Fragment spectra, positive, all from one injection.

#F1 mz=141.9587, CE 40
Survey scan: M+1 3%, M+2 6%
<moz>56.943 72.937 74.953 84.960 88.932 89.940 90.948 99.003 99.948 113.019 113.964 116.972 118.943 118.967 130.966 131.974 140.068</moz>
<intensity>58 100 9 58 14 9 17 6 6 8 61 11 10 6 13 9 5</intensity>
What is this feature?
Likely inorganic or metal-containing ion. (p = 0.80). RT 3.6 min.

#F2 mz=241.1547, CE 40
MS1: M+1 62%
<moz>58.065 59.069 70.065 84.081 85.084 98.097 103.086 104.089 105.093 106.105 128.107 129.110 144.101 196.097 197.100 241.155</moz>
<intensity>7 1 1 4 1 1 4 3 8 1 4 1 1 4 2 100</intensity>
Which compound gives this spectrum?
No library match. Formula: undetermined. Neutral losses: C2H7N to 196.097. Small ions: 128.107 C7H14NO+, 98.097 C6H12N+, 84.081 C5H10N+, 70.065 C4H8N+, 58.065 C3H8N+. Commonly read as 84.081 (lysine or pipecolate immonium), though other structures fit. RT 3.6 min.

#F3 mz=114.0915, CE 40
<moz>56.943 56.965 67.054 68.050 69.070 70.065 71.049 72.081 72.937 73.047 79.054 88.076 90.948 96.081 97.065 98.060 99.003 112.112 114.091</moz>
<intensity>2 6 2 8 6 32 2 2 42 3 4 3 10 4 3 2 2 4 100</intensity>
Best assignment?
Composition C6H12NO+; not identified further. The spectrum may be mixed. RT 3.6 min.

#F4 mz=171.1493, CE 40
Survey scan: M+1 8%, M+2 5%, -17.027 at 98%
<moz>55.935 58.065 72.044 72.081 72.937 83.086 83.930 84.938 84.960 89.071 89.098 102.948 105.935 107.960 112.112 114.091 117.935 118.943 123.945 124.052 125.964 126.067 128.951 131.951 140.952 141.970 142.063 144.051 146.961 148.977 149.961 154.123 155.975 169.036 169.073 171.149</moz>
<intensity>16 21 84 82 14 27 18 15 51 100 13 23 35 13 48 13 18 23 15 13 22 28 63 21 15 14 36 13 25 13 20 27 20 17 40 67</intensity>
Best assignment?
Ion C9H19N2O+, likely [M+H]+ of C9H18N2O; structure open. RT 3.6 min.

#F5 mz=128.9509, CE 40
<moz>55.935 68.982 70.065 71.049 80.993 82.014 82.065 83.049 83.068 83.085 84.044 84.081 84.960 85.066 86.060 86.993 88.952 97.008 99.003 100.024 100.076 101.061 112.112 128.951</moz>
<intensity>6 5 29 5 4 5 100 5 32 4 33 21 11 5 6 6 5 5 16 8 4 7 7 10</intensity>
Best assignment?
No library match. Formula: undetermined. The spectrum may be mixed. RT 3.6 min.

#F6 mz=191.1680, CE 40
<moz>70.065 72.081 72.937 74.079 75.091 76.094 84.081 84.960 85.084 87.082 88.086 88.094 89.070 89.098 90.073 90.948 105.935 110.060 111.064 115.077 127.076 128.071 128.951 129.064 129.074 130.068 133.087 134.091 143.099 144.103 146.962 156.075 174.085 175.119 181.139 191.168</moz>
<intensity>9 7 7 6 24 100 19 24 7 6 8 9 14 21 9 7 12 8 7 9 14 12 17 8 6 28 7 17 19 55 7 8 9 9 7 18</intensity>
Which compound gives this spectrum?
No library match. Formula: undetermined. The spectrum may be mixed. RT 3.6 min.

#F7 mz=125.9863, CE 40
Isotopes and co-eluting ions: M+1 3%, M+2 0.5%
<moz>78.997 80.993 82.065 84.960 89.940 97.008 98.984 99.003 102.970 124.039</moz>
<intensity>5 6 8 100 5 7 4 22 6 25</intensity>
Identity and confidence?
Likely inorganic or metal-containing ion. (p = 0.80). RT 3.6 min.

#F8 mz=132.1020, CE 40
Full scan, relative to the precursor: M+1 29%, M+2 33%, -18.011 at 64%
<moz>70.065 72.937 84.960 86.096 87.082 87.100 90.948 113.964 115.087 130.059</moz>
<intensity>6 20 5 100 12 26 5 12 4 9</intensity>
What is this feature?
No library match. Formula: undetermined. Neutral losses: CH2O2 to 86.096. Small ions: 86.096 C5H12N+, 70.065 C4H8N+. Commonly read as 86.096 (leucine or isoleucine immonium), though other structures fit. RT 3.7 min.

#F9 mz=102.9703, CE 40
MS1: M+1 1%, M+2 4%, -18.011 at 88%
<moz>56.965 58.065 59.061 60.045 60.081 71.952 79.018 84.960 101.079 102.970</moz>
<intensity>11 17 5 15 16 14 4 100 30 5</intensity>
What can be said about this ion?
Likely inorganic or metal-containing ion. (p = 0.80). RT 3.7 min.

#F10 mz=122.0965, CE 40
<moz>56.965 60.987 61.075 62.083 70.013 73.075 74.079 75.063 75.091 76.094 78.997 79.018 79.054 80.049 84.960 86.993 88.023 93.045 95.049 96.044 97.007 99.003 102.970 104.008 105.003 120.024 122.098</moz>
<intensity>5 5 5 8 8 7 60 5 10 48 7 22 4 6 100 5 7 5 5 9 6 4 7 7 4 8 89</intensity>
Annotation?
Ion formula probably C8H12N+. The call may need more than this one scan. The spectrum may be mixed. RT 3.7 min.

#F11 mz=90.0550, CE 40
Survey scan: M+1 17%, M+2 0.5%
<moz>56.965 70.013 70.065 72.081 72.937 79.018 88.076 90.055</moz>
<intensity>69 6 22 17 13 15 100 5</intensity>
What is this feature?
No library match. Formula: undetermined. RT 3.7 min.

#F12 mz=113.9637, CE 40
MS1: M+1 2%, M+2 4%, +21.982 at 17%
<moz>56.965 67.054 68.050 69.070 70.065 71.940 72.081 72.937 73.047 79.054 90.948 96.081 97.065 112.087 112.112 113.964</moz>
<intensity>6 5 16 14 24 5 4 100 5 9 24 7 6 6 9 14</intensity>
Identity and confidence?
Probably not a sample metabolite as such: iron adduct ion, FeC2H4NO+. (p = 0.97). RT 3.7 min.

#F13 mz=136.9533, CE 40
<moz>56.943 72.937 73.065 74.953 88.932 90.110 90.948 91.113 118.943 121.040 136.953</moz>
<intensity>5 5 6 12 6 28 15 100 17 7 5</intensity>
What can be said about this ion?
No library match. Formula: undetermined. The spectrum may be mixed. RT 3.7 min.

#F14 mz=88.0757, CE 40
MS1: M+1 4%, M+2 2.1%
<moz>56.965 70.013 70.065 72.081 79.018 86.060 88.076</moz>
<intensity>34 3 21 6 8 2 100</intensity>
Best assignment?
Ion C4H10NO+, likely [M+H]+ of C4H9NO; structure open. RT 3.7 min.

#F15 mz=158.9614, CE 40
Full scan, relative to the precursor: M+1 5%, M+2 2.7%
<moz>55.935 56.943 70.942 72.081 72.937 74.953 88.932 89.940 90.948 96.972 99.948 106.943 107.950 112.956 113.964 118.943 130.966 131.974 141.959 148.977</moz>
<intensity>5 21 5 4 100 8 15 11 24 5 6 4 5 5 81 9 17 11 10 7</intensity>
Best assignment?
Likely inorganic or metal-containing ion. (p = 0.80). RT 3.7 min.

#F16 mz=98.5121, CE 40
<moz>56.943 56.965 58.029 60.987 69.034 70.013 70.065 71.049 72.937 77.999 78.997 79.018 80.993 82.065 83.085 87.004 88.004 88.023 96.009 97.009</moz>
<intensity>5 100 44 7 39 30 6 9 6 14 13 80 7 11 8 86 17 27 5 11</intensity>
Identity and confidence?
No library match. Formula: undetermined. The spectrum may be mixed. RT 3.7 min.

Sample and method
Sample origin: Caenorhabditis elegans
Extract: Unfractionated
Method: positive mode
Treatment: heat shock
Dataset: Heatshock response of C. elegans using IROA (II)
